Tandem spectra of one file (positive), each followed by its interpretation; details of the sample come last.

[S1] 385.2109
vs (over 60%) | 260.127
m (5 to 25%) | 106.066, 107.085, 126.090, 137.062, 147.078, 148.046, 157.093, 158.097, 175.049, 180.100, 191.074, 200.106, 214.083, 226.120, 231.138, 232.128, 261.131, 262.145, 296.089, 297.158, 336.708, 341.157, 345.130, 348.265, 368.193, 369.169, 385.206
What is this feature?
Ion formula probably C22H29N2O4+. Estimated probability 0.89. RT 5.7 min.
Peaks:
297.158 C18H21N2O2+
262.145 C15H20NO3+
260.127 C15H18NO3+
231.138 C15H19O2+
200.106 C13H14NO+
158.097 C11H12N+
107.085 C8H11+
106.066 C7H8N+

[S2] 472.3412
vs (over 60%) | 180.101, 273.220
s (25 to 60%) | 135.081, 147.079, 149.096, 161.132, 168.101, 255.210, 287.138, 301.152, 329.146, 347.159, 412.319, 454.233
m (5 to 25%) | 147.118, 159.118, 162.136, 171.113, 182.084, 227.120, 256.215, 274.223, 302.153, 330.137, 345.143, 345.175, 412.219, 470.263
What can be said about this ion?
Ion formula C29H46NO4+; adduct and structure open. RT 5.8 min.

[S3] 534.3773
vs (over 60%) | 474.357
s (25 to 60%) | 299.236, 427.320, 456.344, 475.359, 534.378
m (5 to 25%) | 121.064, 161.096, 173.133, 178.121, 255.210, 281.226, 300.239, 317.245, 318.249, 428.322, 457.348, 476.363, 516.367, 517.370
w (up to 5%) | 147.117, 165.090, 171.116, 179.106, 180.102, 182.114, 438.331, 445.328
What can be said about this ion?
Likely formula C31H51NO6 ([M+H]+, ion C31H52NO6+). Estimated probability 0.73. RT 6.0 min.
Peaks:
534.378 precursor
516.367 C31H50NO5+
474.357 C29H48NO4+
427.320 C28H43O3+
299.236 C21H31O+
281.226 C21H29+
255.210 C19H27+
180.102 C10H14NO2+
173.133 C13H17+
161.096 C11H13O+
147.117 C11H15+
121.064 C8H9O+

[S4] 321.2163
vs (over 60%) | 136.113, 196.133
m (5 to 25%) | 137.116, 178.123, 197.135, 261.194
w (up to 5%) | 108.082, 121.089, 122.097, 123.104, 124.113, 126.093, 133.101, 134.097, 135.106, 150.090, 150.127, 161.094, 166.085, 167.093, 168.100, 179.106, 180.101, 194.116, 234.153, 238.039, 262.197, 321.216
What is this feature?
Ion formula probably C18H29N2O3+. Estimated probability 0.81. RT 5.9 min.
Peaks:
321.216 precursor
196.133 C11H18NO2+
178.123 C11H16NO+
150.127 C10H16N+
136.113 C9H14N+
122.097 C8H12N+
108.082 C7H10N+

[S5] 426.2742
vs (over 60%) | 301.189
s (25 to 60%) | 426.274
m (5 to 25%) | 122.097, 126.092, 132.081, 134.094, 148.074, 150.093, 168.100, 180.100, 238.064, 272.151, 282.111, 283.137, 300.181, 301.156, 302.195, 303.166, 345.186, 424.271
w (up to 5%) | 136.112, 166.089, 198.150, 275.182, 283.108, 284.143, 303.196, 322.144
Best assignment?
Low-mass fragments fit 132.081 C9H10N+, 126.092 C7H12NO+, 122.097 C8H12N+. Formula: undetermined. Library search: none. RT 5.6 min.

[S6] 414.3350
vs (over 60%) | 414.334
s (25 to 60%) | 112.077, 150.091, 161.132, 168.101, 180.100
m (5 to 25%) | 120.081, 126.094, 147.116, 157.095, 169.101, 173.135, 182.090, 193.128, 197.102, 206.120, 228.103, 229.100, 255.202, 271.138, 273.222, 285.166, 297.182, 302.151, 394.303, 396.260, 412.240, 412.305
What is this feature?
Ion formula probably C27H44NO2+. Much of the strong signal is not assigned to this ion. RT 5.9 min.

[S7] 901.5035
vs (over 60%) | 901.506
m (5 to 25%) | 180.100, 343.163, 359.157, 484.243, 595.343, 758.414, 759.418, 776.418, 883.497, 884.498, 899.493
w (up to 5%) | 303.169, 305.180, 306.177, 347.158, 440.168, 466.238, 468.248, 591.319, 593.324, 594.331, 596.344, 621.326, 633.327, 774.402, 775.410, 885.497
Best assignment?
Mass differences fit H2O to 883.497. Formula: undetermined. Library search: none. RT 5.7 min.

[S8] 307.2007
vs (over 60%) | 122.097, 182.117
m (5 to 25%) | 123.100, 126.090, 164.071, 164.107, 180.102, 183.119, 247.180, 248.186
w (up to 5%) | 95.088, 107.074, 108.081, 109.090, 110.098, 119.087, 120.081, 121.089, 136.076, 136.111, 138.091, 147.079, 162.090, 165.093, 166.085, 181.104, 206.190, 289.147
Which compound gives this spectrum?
Ion formula probably C17H27N2O3+. Estimated probability 0.51. RT 5.7 min.
Peaks:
247.180 C15H23N2O+
182.117 C10H16NO2+
180.102 C10H14NO2+
164.107 C10H14NO+
164.071 C9H10NO2+
136.111 C9H14N+
126.090 C7H12NO+
122.097 C8H12N+

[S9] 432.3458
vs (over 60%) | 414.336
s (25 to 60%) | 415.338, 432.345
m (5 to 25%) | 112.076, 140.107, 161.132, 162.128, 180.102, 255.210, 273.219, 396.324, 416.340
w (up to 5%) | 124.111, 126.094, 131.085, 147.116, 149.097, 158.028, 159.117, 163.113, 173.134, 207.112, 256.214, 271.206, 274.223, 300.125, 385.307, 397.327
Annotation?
[M+H]+ of C27H45NO3; a weak lead is CC1CNC2C(C)C3C(CC4C5CCC6CC(O)CCC6(C)C5CCC43C)OC2(O)C1 or something close to it. Estimated probability 0.51. RT 5.8 min.
Peaks:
432.345 precursor
414.336 C27H44NO2+
396.324 C27H42NO+
255.210 C19H27+
180.102 C10H14NO2+
162.128 C11H16N+
161.132 C12H17+
140.107 C8H14NO+
112.076 C6H10NO+
Chance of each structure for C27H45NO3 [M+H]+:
CC1CNC2C(C)C3C(CC4C5CCC6CC(O)CCC6(C)C5CCC43C)OC2(O)C1, p=0.32
CC1CNC2(CC1O)OC1CC3C4CCC5CC(O)CCC5(C)C4CCC3(C)C1C2C, p=0.06
Peimine, CC1CCC2N(C1)CC1C3CC4C(CC(O)C5CC(O)CCC54C)C3CCC1C2(C)O, p=0.03
not listed, p=0.59

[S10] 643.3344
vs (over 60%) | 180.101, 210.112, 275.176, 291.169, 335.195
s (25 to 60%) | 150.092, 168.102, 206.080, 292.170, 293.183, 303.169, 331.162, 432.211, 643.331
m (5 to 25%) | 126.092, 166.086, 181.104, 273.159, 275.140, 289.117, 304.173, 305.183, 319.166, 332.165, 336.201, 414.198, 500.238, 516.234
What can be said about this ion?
Low-mass fragments fit 168.102 C9H14NO2+, 150.092 C9H12NO+, 126.092 C7H12NO+. Formula: undetermined. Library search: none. RT 6.0 min.

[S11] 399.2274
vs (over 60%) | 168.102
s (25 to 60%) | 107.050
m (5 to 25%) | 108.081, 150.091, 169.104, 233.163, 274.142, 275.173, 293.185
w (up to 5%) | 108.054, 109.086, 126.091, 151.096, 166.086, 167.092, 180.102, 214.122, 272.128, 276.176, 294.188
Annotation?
Likely formula C23H30N2O4 ([M+H]+, ion C23H31N2O4+). Estimated probability 0.85. RT 5.9 min.
Peaks:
293.185 C16H25N2O3+
274.142 C16H20NO3+
168.102 C9H14NO2+
166.086 C9H12NO2+
150.091 C9H12NO+
108.081 C7H10N+
107.050 C7H7O+

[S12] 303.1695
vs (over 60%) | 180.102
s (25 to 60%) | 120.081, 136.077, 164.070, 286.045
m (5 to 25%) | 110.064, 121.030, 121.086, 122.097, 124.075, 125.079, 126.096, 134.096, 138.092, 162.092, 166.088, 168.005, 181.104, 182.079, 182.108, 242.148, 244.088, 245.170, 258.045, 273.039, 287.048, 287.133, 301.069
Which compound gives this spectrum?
Likely formula C17H22N2O3 ([M+H]+, ion C17H23N2O3+). Estimated probability 0.83. RT 5.8 min.
Peaks:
180.102 C10H14NO2+
164.070 C9H10NO2+
138.092 C8H12NO+
134.096 C9H12N+
124.075 C7H10NO+
120.081 C8H10N+

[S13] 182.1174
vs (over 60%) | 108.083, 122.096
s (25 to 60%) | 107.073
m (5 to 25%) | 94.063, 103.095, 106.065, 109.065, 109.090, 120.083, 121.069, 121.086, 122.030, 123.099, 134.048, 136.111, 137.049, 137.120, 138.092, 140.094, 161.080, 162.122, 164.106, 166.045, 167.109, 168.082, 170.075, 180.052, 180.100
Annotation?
Likely formula C10H15NO2 ([M+H]+, ion C10H16NO2+). RT 5.5 min.

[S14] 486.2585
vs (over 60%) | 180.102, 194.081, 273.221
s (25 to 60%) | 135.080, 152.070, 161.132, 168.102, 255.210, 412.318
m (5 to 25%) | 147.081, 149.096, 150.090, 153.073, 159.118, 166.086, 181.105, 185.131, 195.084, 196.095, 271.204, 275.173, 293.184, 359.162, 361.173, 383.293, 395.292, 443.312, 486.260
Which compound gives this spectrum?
Ion formula probably C26H36N3O6+. A better scan would help confirm this. Estimated probability 0.69. RT 5.8 min.
Peaks:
486.260 precursor
361.173 C19H25N2O5+
293.184 C16H25N2O3+
273.221 C19H29O+
255.210 C19H27+
194.081 C10H12NO3+
180.102 C10H14NO2+
168.102 C9H14NO2+
166.086 C9H12NO2+
161.132 C12H17+
152.070 C8H10NO2+
149.096 C10H13O+
147.081 C10H11O+
135.080 C9H11O+

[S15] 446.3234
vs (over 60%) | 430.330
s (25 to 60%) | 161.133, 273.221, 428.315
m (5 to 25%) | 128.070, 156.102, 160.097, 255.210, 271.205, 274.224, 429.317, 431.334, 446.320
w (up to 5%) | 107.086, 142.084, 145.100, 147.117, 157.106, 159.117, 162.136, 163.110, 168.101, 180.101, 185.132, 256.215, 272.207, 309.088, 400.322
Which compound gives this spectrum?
Ion formula C27H44NO4+; adduct and structure open. Estimated probability 1.00. RT 5.6 min.
Peaks:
428.315 C27H42NO3+
400.322 C26H42NO2+
273.221 C19H29O+
271.205 C19H27O+
255.210 C19H27+
180.101 C10H14NO2+
161.133 C12H17+
160.097 C7H14NO3+
156.102 C8H14NO2+
147.117 C11H15+
128.070 C6H10NO2+
107.086 C8H11+

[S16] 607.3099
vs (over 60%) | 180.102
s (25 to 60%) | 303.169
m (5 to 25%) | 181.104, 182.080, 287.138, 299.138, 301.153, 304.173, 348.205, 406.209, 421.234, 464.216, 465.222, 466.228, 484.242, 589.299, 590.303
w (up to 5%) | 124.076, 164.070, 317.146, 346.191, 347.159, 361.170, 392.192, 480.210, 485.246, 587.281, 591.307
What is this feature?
Likely formula C33H42N4O7 ([M+H]+, ion C33H43N4O7+). Likely class: Tetrapyrroles and derivatives. Estimated probability 0.90. RT 5.8 min.
Peaks:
589.299 C33H41N4O6+
484.242 C26H34N3O6+
464.216 C26H30N3O5+
421.234 C22H33N2O6+
317.146 C12H21N4O6+
303.169 C17H23N2O3+
301.153 C17H21N2O3+
299.138 C17H19N2O3+
287.138 C16H19N2O3+
182.080 C9H12NO3+
180.102 C10H14NO2+
164.070 C9H10NO2+
124.076 C7H10NO+

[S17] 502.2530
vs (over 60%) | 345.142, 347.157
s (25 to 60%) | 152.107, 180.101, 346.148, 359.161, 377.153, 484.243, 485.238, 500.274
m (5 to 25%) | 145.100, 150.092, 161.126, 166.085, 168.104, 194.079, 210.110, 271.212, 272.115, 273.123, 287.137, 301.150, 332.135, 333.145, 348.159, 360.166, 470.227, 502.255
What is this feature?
Likely formula C26H35N3O7 ([M+H]+, ion C26H36N3O7+). A better scan would help confirm this. Estimated probability 0.77. RT 5.7 min.
Peaks:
502.255 precursor
484.243 C26H34N3O6+
470.227 C25H32N3O6+
359.161 C19H23N2O5+
345.142 C18H21N2O5+
333.145 C17H21N2O5+
332.135 C17H20N2O5+•
301.150 C14H23NO6+•
287.137 C16H19N2O3+
273.123 C15H17N2O3+
272.115 C15H16N2O3+•
180.101 C10H14NO2+
152.107 C9H14NO+

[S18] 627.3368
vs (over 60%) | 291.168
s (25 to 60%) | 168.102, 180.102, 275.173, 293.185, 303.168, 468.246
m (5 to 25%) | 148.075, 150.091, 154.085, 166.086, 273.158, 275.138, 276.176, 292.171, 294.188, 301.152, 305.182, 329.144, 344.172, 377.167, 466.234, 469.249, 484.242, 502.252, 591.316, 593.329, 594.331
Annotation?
Likely formula C33H46N4O8 ([M+H]+, ion C33H47N4O8+). Estimated probability 0.90. RT 5.7 min.
Peaks:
591.316 C33H43N4O6+
502.252 C26H36N3O7+
484.242 C26H34N3O6+
468.246 C23H36N2O8+•
466.234 C26H32N3O5+
377.167 C14H25N4O8+
344.172 C16H26NO7+
329.144 C13H21N4O6+
305.182 C12H25N4O5+
293.185 C16H25N2O3+
275.138 C15H19N2O3+
273.158 C16H21N2O2+
180.102 C10H14NO2+
168.102 C9H14NO2+
166.086 C9H12NO2+
154.085 C6H10N4O+•
150.091 C9H12NO+

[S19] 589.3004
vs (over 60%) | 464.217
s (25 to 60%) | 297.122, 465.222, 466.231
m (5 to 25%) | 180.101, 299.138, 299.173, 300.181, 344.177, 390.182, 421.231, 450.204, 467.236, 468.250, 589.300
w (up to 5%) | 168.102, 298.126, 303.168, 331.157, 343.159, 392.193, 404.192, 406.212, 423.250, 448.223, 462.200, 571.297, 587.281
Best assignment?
Likely formula C33H40N4O6 ([M+H]+, ion C33H41N4O6+). Likely class: Tetrapyrroles and derivatives. Estimated probability 0.78. RT 5.8 min.
Peaks:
589.300 precursor
468.250 C26H34N3O5+
466.231 C26H32N3O5+
464.217 C26H30N3O5+
462.200 C26H28N3O5+
448.223 C26H30N3O4+
421.231 C22H33N2O6+
390.182 C23H24N3O3+
300.181 C15H26NO5+
299.138 C17H19N2O3+
297.122 C17H17N2O3+
180.101 C10H14NO2+
168.102 C9H14NO2+
Chance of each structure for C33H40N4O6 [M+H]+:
CCC1=C(C)C(C=c2[nH]c(=Cc3[nH]c(CC4NC(=O)C(C)=C4CC)c(C)c3CCC(=O)O)c(CCC(=O)O)c2C)=NC1=O, p=0.36
not listed, p=0.64

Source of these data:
Sample origin: Homo sapiens
Instrument: maXis
Sample: method: aqueous extract, maXis; material: gastrointestinal mucosal biopsy or stool
Title: Human dataset
